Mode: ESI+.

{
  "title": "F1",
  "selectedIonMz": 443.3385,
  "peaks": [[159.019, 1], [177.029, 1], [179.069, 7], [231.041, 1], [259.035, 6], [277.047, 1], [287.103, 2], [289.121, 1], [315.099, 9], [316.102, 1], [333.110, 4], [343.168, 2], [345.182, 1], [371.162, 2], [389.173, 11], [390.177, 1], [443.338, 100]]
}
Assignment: Tentative composition C23H48NaO6+. Another ion of the same compound would help confirm this. Retention 7.5 min.

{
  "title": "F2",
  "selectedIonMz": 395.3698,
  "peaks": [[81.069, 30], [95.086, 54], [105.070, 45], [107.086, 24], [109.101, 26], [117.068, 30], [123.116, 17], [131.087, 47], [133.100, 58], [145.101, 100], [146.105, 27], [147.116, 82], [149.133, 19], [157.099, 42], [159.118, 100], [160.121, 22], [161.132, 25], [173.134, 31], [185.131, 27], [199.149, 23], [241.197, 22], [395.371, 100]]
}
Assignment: Tentative composition C29H47+. Class: Steroids and steroid derivatives. Estimated probability 0.88. Retention 7.8 min.
Peak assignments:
  m/z 81.069 C6H9+
  m/z 95.086 C7H11+
  m/z 105.070 C8H9+
  m/z 107.086 C8H11+
  m/z 109.101 C8H13+
  m/z 117.068 C9H9+
  m/z 123.116 C9H15+
  m/z 131.087 C10H11+
  m/z 133.100 C10H13+
  m/z 145.101 C11H13+
  m/z 147.116 C11H15+
  m/z 149.133 C11H17+
  m/z 159.118 C12H15+
  m/z 161.132 C12H17+
  m/z 173.134 C13H17+
  m/z 185.131 C14H17+
  m/z 199.149 C15H19+
  m/z 241.197 C18H25+
  m/z 395.371 precursor
Chance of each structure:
  Ikshusterol, CCC(CCC(C)C1CCC2C3C(O)C=C4CC(O)CCC4(C)C3CCC12C)C(C)C as [M+H-2H2O]+, p=19%
  Stigmast-4-ene-3,6-diol, CCC(CCC(C)C1CCC2C3CC(O)C4=CC(O)CCC4(C)C3CCC12C)C(C)C as [M+H-2H2O]+, p=4%
  CCC(CCC(C)C1CCC2C3C=CC4=CC=CCC4(C)C3CCC12C)C(C)C as [M+H]+, p=4%
  other, p=73%

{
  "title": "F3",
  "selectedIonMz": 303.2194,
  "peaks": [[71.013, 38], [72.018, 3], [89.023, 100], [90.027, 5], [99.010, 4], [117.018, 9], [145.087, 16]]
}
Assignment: Ion C16H31O5+, likely [M+H]+ of C16H30O5; structure open. This scan alone may not settle the call. Estimated probability 0.85. Retention 7.5 min.
Peak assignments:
  m/z 71.013 C3H3O2+
  m/z 89.023 C3H5O3+
  m/z 117.018 C4H5O4+
  m/z 145.087 C7H13O3+
Chance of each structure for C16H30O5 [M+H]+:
  dibutyl 2-butoxybutanedioate, CCCCOC(=O)CC(OCCCC)C(=O)OCCCC, p=47%
  bis(2-methylpropyl) 2-(2-methylpropoxy)butanedioate, CC(C)COC(=O)CC(OCC(C)C)C(=O)OCC(C)C, p=8%
  other, p=45%

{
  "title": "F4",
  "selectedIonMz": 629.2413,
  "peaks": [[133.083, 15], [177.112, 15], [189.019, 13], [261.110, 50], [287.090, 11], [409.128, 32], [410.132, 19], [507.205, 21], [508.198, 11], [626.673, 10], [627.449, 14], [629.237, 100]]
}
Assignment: Tentative composition C34H38NaO10+. Estimated probability 0.65. Retention 7.8 min.

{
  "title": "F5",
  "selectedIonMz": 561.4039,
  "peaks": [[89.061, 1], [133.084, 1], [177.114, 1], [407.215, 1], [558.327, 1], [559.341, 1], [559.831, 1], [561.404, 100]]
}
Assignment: Tentative composition C28H58NaO9+. This scan alone may not settle the call. Retention 7.1 min.

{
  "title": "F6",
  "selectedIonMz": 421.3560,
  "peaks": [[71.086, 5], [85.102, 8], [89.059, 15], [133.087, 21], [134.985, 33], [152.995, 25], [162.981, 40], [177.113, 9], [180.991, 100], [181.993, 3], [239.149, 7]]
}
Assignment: Tentative composition C23H49O6+. Some main peaks are unassigned, so the spectrum may be mixed. Retention 7.5 min.

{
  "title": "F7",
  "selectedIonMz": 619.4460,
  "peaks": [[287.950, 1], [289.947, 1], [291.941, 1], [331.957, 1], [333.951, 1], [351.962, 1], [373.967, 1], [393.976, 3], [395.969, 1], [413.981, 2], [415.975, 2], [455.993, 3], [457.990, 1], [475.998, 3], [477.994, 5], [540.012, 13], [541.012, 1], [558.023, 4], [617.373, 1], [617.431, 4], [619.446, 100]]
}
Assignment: Tentative composition C31H64NaO10+. Another ion of the same compound would help confirm this. Retention 7.2 min.

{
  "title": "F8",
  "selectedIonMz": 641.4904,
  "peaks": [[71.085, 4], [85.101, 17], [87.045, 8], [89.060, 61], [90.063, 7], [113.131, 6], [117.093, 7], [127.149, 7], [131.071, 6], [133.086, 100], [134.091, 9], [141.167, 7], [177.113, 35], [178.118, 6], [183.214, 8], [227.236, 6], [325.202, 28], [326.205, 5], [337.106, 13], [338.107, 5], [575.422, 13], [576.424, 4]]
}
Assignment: Ion C33H69O11+, likely [M+H]+ of C33H68O11; structure open. Class: Organooxygen compounds. This scan alone may not settle the call. Estimated probability 0.81. Retention 7.4 min.
Peak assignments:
  m/z 71.085 C5H11+
  m/z 85.101 C6H13+
  m/z 87.045 C4H7O2+
  m/z 89.060 C4H9O2+
  m/z 113.131 C8H17+
  m/z 117.093 C6H13O2+
  m/z 127.149 C9H19+
  m/z 131.071 C6H11O3+
  m/z 133.086 C6H13O3+
  m/z 177.113 C8H17O4+
  m/z 227.236 C15H31O+
  m/z 325.202 C18H29O5+
  m/z 575.422 C31H59O9+ (C2H10O2 lost)
Chance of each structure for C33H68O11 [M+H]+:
  C13-Alcohol-10-ethoxylate, CCCCCCCCCCCCCOCCOCCOCCOCCOCCOCCOCCOCCOCCOCCO, p=24%
  other, p=76%

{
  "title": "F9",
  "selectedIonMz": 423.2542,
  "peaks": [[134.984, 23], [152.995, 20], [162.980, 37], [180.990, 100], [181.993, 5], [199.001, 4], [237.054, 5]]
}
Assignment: [M+H]+ of C20H39O7P; best candidate, uncertain: dibutyl 2-dibutoxyphosphorylbutanedioate, CCCCOC(=O)CC(C(=O)OCCCC)P(=O)(OCCCC)OCCCC. Class: Organic phosphonic acids and derivatives. Estimated probability 0.64. Retention 7.5 min.
Peak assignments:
  m/z 134.984 C3H4O4P+
  m/z 152.995 C3H6O5P+
  m/z 162.980 C4H4O5P+
  m/z 180.990 C4H6O6P+
  m/z 237.054 C8H14O6P+
Chance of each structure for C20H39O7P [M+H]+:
  dibutyl 2-dibutoxyphosphorylbutanedioate, CCCCOC(=O)CC(C(=O)OCCCC)P(=O)(OCCCC)OCCCC, p=64%
  other, p=36%

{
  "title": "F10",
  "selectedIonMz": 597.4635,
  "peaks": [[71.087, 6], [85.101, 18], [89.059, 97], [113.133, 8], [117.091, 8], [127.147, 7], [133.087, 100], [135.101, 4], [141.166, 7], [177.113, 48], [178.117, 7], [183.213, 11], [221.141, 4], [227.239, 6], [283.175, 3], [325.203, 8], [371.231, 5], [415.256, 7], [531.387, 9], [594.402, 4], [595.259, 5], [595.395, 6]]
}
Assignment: Ion C31H65O10+, likely [M+H]+ of C31H64O10; structure open. This scan alone may not settle the call. Estimated probability 0.74. Retention 7.5 min.
Peak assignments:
  m/z 71.087 C5H11+
  m/z 85.101 C6H13+
  m/z 89.059 C4H9O2+
  m/z 113.133 C8H17+
  m/z 117.091 C6H13O2+
  m/z 127.147 C9H19+
  m/z 133.087 C6H13O3+
  m/z 141.166 C10H21+
  m/z 177.113 C8H17O4+
  m/z 227.239 C15H31O+
  m/z 325.203 C18H29O5+
  m/z 371.231 C16H35O9+
  m/z 415.256 C18H39O10+
  m/z 531.387 C29H55O8+ (C2H10O2 lost)
Chance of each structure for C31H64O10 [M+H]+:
  CCCCCCCCCCCCCOCCOCCOCCOCCOCCOCCOCCOCCOCCO, p=21%
  CC(C)CCCCCCCCCCOCCOCCOCCOCCOCCOCCOCCOCCOCCO, p=3%
  other, p=76%

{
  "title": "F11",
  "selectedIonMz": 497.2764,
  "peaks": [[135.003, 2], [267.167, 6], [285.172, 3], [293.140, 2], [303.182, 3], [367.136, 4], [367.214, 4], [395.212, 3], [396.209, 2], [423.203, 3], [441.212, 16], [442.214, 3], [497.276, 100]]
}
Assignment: Ion C28H42NaO4S+, likely [M+Na]+ of C28H42O4S; structure open. This scan alone may not settle the call. Estimated probability 0.70. Retention 7.7 min.
Peak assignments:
  m/z 367.136 C20H24NaO3S+
  m/z 367.214 C24H31OS+
  m/z 441.212 C24H34NaO4S+ (C4H8 lost)
  m/z 497.276 precursor
Chance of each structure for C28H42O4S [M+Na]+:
  Lunacalcipol, C=C1C(=CC=C2CCCC3(C)C(C(C)CC=CS(=O)(=O)C(C)(C)C)=CCC23)CC(O)CC1O, p=37%
  other, p=63%

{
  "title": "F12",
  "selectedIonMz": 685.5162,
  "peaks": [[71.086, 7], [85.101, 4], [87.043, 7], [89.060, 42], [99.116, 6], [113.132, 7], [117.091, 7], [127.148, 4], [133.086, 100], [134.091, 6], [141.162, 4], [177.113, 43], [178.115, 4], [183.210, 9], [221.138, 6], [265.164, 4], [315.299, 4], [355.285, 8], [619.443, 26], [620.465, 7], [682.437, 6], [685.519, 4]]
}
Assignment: Ion C35H73O12+, likely [M+H]+ of C35H72O12; structure open. This scan alone may not settle the call. Estimated probability 0.78. Retention 7.4 min.
Peak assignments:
  m/z 71.086 C5H11+
  m/z 85.101 C6H13+
  m/z 87.043 C4H7O2+
  m/z 89.060 C4H9O2+
  m/z 99.116 C7H15+
  m/z 113.132 C8H17+
  m/z 117.091 C6H13O2+
  m/z 133.086 C6H13O3+
  m/z 177.113 C8H17O4+
  m/z 183.210 C13H27+
  m/z 221.138 C10H21O5+
  m/z 355.285 C21H39O4+
  m/z 619.443 C33H63O10+ (C2H10O2 lost)
  m/z 685.519 precursor
Chance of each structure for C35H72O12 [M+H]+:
  CCCCCCCCCCCCCOCCOCCOCCOCCOCCOCCOCCOCCOCCOCCOCCO, p=30%
  CC(C)CCCCCCCCCCOCCOCCOCCOCCOCCOCCOCCOCCOCCOCCOCCO, p=4%
  other, p=66%

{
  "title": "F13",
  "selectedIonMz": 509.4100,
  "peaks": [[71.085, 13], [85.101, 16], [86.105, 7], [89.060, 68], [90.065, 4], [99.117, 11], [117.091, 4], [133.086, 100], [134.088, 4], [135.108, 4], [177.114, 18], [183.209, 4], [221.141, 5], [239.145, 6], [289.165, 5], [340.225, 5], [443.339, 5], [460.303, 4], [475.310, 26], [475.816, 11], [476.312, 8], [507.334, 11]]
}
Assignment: Tentative composition C27H57O8+. Estimated probability 0.52. Retention 7.4 min.
Peak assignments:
  m/z 71.085 C5H11+
  m/z 85.101 C6H13+
  m/z 99.117 C7H15+
  m/z 183.209 C13H27+
  m/z 443.339 C25H47O6+ (C2H10O2 lost)
Chance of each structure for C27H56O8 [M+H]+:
  CCCCCCCCCCCCCOCCOCCOCCOCCOCCOCCOCCO, p=20%
  CC(C)CCCCCCCCCCOCCOCCOCCOCCOCCOCCOCCO, p=4%
  other, p=76%

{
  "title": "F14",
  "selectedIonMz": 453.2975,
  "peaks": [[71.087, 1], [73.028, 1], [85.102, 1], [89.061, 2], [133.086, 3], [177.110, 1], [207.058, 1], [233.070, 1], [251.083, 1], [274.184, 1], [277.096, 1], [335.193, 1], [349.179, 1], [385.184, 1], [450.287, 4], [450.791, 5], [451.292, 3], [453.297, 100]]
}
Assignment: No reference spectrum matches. No formula scored well. By mass alone: 89.061 C4H9O2+, 85.102 C6H13+, 73.028 C3H5O2+, 71.087 C5H11+. Retention 7.2 min.

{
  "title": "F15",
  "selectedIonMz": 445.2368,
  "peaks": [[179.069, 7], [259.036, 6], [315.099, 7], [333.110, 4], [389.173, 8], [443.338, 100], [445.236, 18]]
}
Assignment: Tentative composition C20H39NaO7P+. This scan alone may not settle the call. Some main peaks are unassigned, so the spectrum may be mixed. Retention 7.5 min.

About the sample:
Sample origin: Homo sapiens
MS platform: maXis
Clinical group: pregnant
Method: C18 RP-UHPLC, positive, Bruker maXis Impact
Material: vaginal swab
Treatment: after probiotic supplement
Data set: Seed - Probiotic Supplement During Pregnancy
